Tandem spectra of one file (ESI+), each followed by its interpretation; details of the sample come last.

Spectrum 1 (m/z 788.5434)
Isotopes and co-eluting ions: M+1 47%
50-100%	184.074 [C5H15NO4P+]
4-15%	86.097 [C5H12N+]
Interpretation: Likely the lipid PS 36:2 (C42H78NO10P, [M+H]+). Observed at 1.9 min. CE 30.

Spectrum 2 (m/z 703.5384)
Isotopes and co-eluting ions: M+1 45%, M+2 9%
50-100%	184.074 [C5H15NO4P+]
4-15%	86.097 [C5H12N+]
0-4%	111.092,124.999
Interpretation: Tentatively the lipid SM 33:2;O3 (C38H75N2O7P, [M+H]+). Observed at 2.0 min. CE 30.

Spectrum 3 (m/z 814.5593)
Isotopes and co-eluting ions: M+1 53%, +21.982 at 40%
50-100%	184.074 [C5H15NO4P+]
4-15%	86.097 [C5H12N+],635.237,582.697,576.380,159.874,167.900
0-4%	167.885,81.071,63.907
Interpretation: Ion formula probably C44H81NO10P+. Class: Glycerophospholipids. Observed at 1.8 min. CE 30.
Possible structures (probability): 17% p-isopgf2-pc, CCCCCCCCCCCCCCCC(=O)OCC(COP(=O)([O-])OCC[N+](C)(C)C)OC(=O)CCCC=CCC1C(O)CC(O)C1C=CC(O)CCCCC as [M+H-H2O]+; 8% CCCCCCCCCCCCCCC=COCC(COP(=O)([O-])OCC[N+](C)(C)C)OC(=O)CCCC=CCC1C(O)CC(=O)C1C=CC(O)CCCCC as [M+H]+; 5% CCCCCCCCCCCCCCC=COCC(COP(=O)([O-])OCC[N+](C)(C)C)OC(=O)CCCC=CCC1C(=O)CC(O)C1C=CC(O)CCCCC as [M+H]+; 70% not listed

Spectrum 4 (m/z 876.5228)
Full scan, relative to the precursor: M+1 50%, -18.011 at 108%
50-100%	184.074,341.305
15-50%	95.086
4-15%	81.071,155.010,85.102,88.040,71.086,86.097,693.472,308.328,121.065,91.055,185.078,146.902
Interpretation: Not annotated. Observed at 1.9 min. CE 30.

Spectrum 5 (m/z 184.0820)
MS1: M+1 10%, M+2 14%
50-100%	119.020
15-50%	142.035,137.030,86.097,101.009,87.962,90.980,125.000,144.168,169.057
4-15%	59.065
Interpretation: Ion formula probably C5H14NO6+. Possibly formed in the source. Much of the strong signal is not assigned to this ion. Observed at 1.8 min. CE 30.

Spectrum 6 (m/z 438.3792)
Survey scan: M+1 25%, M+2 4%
50-100%	89.061,133.086
15-50%	239.149,71.087 [C5H11+],266.283,57.071 [C4H9+],400.018,85.103 [C6H13+],177.112
4-15%	193.205,63.957
Interpretation: Ion C23H52NO6+, likely [M+NH4]+ of C23H48O6; structure open. Class: Organooxygen compounds. A better scan would help confirm this. Observed at 1.7 min. CE 30.
Possible structures for C23H48O6 [M+NH4]+ (probability): 15% 2-[2-[2-[2-(2-tridecoxyethoxy)ethoxy]ethoxy]ethoxy]ethanol, CCCCCCCCCCCCCOCCOCCOCCOCCOCCO; 11% CCCCCCCCCCCC(C)OCCOCCOCCOCCOCCO (in silico); 74% not listed

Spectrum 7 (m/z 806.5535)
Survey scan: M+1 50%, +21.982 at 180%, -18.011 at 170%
50-100%	184.074 [C5H15NO4P+]
4-15%	86.097 [C5H12N+],734.607,357.315,394.409,546.061,81.969,60.082 [C3H10N+]
Interpretation: Ion C42H81NO11P+, likely [M+H]+ of C42H80NO11P; structure open. Class: Glycerophospholipids. Observed at 2.1 min. CE 30.

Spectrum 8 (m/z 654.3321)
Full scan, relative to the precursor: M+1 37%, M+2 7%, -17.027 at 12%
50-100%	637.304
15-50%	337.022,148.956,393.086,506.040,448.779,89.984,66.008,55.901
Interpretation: Ion formula probably C33H54NO8P2+. Another ion of the same compound would help confirm this. Observed at 2.1 min. CE 30.

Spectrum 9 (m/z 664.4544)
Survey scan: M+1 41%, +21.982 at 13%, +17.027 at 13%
50-100%	184.074 [C9H12O4+•]
4-15%	86.097 [C5H12N+],515.774,320.959,327.699,223.964,135.844,193.011,99.893,348.054
Interpretation: Ion formula probably C34H67NO9P+. Observed at 1.9 min. CE 30.
Possible structures (probability): 12% COCCCCCCCCCCCC(=O)OCC(COP(=O)([O-])OCC[N+](C)(C)C)OC(=O)CCCCCCCCCCCOC as [M+H-H2O]+; 5% CCCCCCCCCCCCCCCC(=O)OCCC(COP(=O)(O)OCC[N+](C)(C)C)OC(=O)CCCCCCCC=O as [M]+; 83% not listed

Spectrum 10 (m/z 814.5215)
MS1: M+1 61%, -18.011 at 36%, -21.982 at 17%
50-100%	184.074 [C5H15NO4P+]
4-15%	86.097 [C5H12N+],166.965,125.001 [C2H6O4P+],84.029,186.921
Interpretation: Ion formula probably C43H77NO11P+. Class: Glycerophospholipids. Observed at 1.8 min. CE 30.

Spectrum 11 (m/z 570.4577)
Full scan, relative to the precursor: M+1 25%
50-100%	89.060 [C4H9O2+]
15-50%	200.184,133.086,130.902,71.087 [C5H11+]
Interpretation: [M+NH4]+ of C29H60O9; a weak lead is CCCCCCCCCCCCCOCCOCCOCCOCCOCCOCCOCCOCCO or something close to it. Observed at 2.1 min. CE 30.
Possible structures for C29H60O9 [M+NH4]+ (probability): 7% CCCCCCCCCCCCCOCCOCCOCCOCCOCCOCCOCCOCCO; 4% CCCCCCCCOCCOCCOCCOCCOCCOCCOCCOCCOCCCCC; 3% CC(C)CCCCCCCCCCOCCOCCOCCOCCOCCOCCOCCOCCO; 3% CCCCCCCCOCCOCCOCCOCCOCCOCCOCCOCCOCC(C)CC; 83% not listed

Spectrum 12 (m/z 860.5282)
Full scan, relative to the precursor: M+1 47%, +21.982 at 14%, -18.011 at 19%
50-100%	184.074 [C9H12O4+•],341.306 [C21H41O3+]
15-50%	71.086 [C5H11+],657.507 [C41H70O4P+],81.071 [C6H9+],109.102 [C8H13+],95.086 [C7H11+],99.081 [C6H11O+],299.199 [C13H32O5P+]
4-15%	85.102 [C6H13+],117.071 [C9H9+],639.499 [C34H72O8P+],395.316,281.188,67.055 [C5H7+],131.085,105.071 [C8H9+],157.101
Interpretation: Ion formula probably C44H79NO13P+. Observed at 1.9 min. CE 30.

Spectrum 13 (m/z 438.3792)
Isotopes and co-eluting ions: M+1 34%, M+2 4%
50-100%	89.061,133.086
15-50%	239.150 [C10H23O6+],317.325,71.086 [C5H11+],246.932,106.076,70.008,57.071 [C4H9+],74.909
Interpretation: Ion C23H52NO6+, likely [M+NH4]+ of C23H48O6; structure open. Class: Organooxygen compounds. A better scan would help confirm this. Observed at 1.9 min. CE 30.
Possible structures for C23H48O6 [M+NH4]+ (probability): 30% 2-[2-[2-[2-(2-tridecoxyethoxy)ethoxy]ethoxy]ethoxy]ethanol, CCCCCCCCCCCCCOCCOCCOCCOCCOCCO; 70% not listed

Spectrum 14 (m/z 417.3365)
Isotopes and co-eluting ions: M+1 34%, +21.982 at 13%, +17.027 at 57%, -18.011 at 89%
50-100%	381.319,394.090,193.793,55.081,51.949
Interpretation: Ion formula probably C27H45O3+. Much of the strong signal is not assigned to this ion. Observed at 2.0 min. CE 30.

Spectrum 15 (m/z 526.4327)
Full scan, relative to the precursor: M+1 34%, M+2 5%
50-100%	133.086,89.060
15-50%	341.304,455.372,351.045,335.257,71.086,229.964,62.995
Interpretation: Ion formula C27H60NO8+; adduct and structure open. A better scan would help confirm this. Observed at 2.0 min. CE 30.

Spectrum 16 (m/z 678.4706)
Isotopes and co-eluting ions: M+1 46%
50-100%	184.074 [C5H15NO4P+]
4-15%	86.097 [C5H12N+]
0-4%	353.851,305.739,604.572,164.985
Interpretation: Ion formula probably C35H69NO9P+. Class: Glycerophospholipids. Observed at 1.9 min. CE 30.

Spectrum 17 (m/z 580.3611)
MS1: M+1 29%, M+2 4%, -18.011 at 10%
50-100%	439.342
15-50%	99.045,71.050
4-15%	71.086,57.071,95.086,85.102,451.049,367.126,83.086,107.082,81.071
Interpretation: Ion formula C28H55NO9P+; adduct and structure open. Observed at 1.8 min. CE 30.

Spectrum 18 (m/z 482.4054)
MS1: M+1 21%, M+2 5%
50-100%	89.061,133.086,441.336
15-50%	85.102 [C6H13+],285.790,335.111,472.335,234.743,77.071,159.800,52.031
Interpretation: Ion C25H56NO7+, likely [M+NH4]+ of C25H52O7; structure open. Class: Organooxygen compounds. A better scan would help confirm this. Observed at 2.0 min. CE 30.
Possible structures for C25H52O7 [M+NH4]+ (probability): 44% CCCCCCCCCCCCCOCCOCCOCCOCCOCCOCCO; 5% CC(C)CCCCCCCCCCOCCOCCOCCOCCOCCOCCO; 51% not listed

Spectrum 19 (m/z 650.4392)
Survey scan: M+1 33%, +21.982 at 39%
50-100%	184.074 [C5H15NO4P+]
15-50%	575.392,429.797,228.001,184.088,302.304
Interpretation: Tentatively the lipid PC 25:1;O (C33H64NO9P, [M+H]+). Observed at 1.8 min. CE 30.

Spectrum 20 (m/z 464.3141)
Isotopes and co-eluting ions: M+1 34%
50-100%	88.113 [C5H14N+]
15-50%	172.116,125.876,114.039,269.269,64.967
Interpretation: Lipid LPE O-18:2 (C23H46NO6P, [M+H]+); chains and positions are not fixed. A better scan would help confirm this. Observed at 1.8 min. CE 30.

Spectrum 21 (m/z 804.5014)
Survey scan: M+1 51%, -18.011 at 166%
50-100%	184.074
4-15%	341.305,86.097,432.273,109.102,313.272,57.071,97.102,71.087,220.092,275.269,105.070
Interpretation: Unknown. Observed at 2.1 min. CE 30.

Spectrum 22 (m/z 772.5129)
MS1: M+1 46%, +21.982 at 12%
50-100%	184.074 [C5H15NO4P+]
4-15%	95.086 [C7H11+],631.498 [C39H67O6+],99.081 [C6H11O+],83.086 [C6H11+],71.087 [C5H11+],364.262 [C18H39NO4P+],613.480 [C39H66O3P+],69.071 [C5H9+],125.000 [C2H6O4P+],81.071 [C6H9+],86.097 [C5H12N+],426.841
0-4%	121.101,131.073,183.137,426.930,335.739
Interpretation: Ion formula probably C41H75NO10P+. A better scan would help confirm this. Observed at 2.0 min. CE 30.

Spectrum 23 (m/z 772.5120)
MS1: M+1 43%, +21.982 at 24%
50-100%	184.074 [C5H15NO4P+]
15-50%	109.102 [C8H13+],613.472,121.102 [C9H13+],507.374,447.250,231.110,410.495,179.141,67.055 [C5H7+],81.071 [C6H9+],57.071 [C4H9+],183.107
Interpretation: Likely the lipid PS 35:3 (C41H74NO10P, [M+H]+). Observed at 1.9 min. CE 30.

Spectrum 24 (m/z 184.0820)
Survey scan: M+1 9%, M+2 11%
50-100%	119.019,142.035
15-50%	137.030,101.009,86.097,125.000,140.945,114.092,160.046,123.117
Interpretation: Precursor loses C3H6 to 142.035. Observed at 2.0 min. CE 30.

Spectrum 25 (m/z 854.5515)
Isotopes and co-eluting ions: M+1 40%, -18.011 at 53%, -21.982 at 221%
50-100%	184.074
4-15%	544.792,812.838,86.097 [C5H12N+],103.000 [CH4NaO4+],96.033,104.121
Interpretation: Ion formula probably C44H82NNaO11P+. Class: Glycerophospholipids. Another ion of the same compound would help confirm this. Observed at 1.8 min. CE 30.

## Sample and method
Organism: Homo sapiens
Mass spectrometer: Thermo Q Exactive Orbitrap
Material: whole blood
Extract: methanol
Clinical group: healthy control
Method: reversed-phase C18, positive mode
This injection: sample source: Whole blood; disease state: Healthy control
Project: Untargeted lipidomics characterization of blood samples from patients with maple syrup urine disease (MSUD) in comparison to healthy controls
